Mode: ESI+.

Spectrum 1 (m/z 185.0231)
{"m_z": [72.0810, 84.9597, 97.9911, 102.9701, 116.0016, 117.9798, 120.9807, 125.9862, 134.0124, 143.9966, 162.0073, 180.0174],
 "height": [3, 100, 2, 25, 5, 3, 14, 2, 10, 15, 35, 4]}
Likely calcium adduct ion: CaC5H9N2O3+. Estimated probability 0.93. Retention time: 3.3 min.

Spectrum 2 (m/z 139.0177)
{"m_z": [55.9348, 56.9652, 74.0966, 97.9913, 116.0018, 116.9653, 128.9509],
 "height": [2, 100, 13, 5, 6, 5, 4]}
Likely inorganic or metal-containing ion. Estimated probability 0.80. Retention time: 3.3 min.

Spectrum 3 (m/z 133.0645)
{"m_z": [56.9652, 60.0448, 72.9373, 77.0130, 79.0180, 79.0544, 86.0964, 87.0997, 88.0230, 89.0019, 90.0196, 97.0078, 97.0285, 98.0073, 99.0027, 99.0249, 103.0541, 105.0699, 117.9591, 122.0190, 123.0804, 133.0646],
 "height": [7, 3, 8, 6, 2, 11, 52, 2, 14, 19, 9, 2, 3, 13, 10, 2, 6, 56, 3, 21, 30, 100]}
Precursor loses CO to 105.0699, CH2O to 103.0541. Retention time: 3.4 min.

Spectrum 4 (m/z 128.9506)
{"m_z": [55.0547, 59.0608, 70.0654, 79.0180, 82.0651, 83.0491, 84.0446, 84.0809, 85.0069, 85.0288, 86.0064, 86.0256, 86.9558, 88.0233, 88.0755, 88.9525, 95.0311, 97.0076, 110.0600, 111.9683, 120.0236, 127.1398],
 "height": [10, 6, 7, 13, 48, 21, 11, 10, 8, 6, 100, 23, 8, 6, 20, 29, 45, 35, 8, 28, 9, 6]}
Likely inorganic or metal-containing ion. This scan alone may not settle the call. Estimated probability 0.78. Retention time: 3.4 min.

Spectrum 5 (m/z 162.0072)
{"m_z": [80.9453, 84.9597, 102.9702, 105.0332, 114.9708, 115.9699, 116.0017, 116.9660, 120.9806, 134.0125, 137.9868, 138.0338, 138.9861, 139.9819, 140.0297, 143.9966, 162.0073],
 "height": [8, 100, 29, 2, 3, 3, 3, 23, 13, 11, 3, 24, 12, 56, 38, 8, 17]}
Likely inorganic or metal-containing ion. Estimated probability 0.80. Retention time: 3.5 min.

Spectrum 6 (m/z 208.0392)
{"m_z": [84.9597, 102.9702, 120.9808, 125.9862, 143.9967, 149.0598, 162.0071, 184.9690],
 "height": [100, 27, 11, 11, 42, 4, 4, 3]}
Likely calcium adduct ion: CaC7H10N3O2+. Estimated probability 0.80. Retention time: 3.5 min.

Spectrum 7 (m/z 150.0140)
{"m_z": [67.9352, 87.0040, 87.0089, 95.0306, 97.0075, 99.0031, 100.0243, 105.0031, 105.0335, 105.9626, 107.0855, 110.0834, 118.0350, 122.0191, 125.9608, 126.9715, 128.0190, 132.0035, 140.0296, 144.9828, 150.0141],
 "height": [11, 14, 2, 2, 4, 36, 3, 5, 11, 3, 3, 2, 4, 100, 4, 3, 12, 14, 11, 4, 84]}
Precursor loses H2O to 132.0035, CO to 122.0191. Retention time: 3.5 min.

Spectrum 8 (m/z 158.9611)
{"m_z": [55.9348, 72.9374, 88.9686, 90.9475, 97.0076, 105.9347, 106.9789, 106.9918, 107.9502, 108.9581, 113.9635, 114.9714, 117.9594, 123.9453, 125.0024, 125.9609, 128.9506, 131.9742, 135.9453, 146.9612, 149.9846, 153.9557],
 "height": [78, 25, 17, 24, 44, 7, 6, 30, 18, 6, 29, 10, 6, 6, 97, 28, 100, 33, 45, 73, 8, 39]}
Likely inorganic or metal-containing ion. Estimated probability 0.80. Retention time: 3.6 min.

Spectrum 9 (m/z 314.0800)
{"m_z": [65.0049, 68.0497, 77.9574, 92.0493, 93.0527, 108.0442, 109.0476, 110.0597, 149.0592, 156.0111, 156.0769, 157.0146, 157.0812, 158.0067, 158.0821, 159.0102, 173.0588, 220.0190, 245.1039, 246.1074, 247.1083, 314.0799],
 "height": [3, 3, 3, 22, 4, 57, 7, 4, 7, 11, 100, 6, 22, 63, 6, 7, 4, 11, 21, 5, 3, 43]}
No confident match or formula. Retention time: 3.6 min.

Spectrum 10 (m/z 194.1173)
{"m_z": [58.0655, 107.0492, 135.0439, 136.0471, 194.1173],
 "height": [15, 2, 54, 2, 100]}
Tentatively (4-carboxyphenyl)methyl-trimethylazanium, C[N+](C)(C)Cc1ccc(C(=O)O)cc1 (C11H16NO2, [M]+). Estimated probability 0.58. Retention time: 3.6 min.
Possible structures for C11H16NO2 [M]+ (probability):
- (4-carboxyphenyl)methyl-trimethylazanium, C[N+](C)(C)Cc1ccc(C(=O)O)cc1: 58%
- (3-carboxyphenyl)methyl-trimethylazanium, C[N+](C)(C)Cc1cccc(C(=O)O)c1: 6%
- none of these: 36%
Peak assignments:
- 194.1173: precursor
- 135.0439: C8H7O2+ (loss of C3H9N)
- 107.0492: C7H7O+ (loss of C4H9NO)
- 58.0655: C3H8N+

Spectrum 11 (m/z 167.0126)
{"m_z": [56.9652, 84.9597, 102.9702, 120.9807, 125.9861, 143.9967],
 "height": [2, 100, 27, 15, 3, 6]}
Likely inorganic or metal-containing ion. Estimated probability 0.80. Retention time: 3.6 min.

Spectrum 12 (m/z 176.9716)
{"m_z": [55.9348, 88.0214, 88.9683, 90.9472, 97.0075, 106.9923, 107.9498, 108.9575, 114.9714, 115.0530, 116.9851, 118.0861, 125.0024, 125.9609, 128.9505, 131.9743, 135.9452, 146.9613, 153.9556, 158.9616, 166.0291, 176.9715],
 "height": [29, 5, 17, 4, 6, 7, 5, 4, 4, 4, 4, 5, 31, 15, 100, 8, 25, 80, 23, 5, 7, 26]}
Likely inorganic or metal-containing ion. Estimated probability 0.80. Retention time: 3.6 min.

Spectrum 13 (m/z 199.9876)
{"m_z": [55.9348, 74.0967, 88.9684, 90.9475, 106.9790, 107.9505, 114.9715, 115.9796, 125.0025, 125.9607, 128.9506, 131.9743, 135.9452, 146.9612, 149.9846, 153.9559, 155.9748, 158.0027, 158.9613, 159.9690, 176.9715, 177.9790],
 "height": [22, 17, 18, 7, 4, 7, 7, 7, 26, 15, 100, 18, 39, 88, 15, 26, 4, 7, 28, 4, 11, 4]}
Likely inorganic or metal-containing ion. Estimated probability 0.80. Retention time: 3.6 min.

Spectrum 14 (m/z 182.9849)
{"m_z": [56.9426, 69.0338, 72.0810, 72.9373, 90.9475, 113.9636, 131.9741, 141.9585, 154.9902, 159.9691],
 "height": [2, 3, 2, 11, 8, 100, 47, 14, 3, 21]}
Likely inorganic or metal-containing ion. Estimated probability 0.80. Retention time: 3.7 min.

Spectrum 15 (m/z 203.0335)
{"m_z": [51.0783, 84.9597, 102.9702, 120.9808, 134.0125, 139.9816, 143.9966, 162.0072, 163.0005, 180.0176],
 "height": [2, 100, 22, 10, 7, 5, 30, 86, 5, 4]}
Likely calcium adduct ion: CaC5H11N2O4+. Estimated probability 0.66. Retention time: 3.7 min.

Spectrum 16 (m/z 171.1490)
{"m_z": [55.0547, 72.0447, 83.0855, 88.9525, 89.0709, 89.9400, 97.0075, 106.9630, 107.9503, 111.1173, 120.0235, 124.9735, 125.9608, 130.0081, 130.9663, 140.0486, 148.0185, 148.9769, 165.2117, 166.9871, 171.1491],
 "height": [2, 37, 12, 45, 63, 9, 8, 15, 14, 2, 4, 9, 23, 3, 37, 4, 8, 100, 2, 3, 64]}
Ion formula probably C9H19N2O+. Some main peaks are unassigned, so the spectrum may be mixed. Retention time: 3.7 min.

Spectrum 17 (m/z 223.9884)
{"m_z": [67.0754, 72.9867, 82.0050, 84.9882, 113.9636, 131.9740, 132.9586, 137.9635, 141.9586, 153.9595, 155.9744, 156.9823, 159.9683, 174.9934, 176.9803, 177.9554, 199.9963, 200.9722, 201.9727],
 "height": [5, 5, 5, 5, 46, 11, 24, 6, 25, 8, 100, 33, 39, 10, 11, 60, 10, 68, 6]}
Likely inorganic or metal-containing ion. Estimated probability 0.80. Retention time: 3.7 min.

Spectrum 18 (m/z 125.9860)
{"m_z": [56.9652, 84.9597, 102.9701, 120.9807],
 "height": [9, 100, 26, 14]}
Likely calcium adduct ion: CaC3H4NO2+. Estimated probability 0.65. Retention time: 3.7 min.

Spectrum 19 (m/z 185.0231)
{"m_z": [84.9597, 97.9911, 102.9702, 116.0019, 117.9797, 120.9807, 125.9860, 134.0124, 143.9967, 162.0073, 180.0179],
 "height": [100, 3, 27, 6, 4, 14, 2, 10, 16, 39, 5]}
Likely calcium adduct ion: CaC5H9N2O3+. Estimated probability 0.93. Retention time: 3.8 min.

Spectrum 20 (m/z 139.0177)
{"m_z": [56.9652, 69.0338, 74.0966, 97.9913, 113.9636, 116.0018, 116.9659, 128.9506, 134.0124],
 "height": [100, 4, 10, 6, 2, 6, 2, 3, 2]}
Likely inorganic or metal-containing ion. Estimated probability 0.80. Retention time: 3.8 min.

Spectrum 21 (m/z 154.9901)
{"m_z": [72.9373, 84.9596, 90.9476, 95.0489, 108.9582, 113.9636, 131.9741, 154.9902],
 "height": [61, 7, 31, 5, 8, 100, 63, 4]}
Likely inorganic or metal-containing ion. Estimated probability 0.80. Retention time: 3.8 min.

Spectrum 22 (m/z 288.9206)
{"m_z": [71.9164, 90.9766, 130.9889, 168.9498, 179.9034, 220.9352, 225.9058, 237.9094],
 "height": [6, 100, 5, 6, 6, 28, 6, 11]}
Likely inorganic or metal-containing ion. Estimated probability 0.80. Retention time: 3.8 min.

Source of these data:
Instrument: Q Exactive
Run type: blank
Dataset: SEED - Saliva Dataset
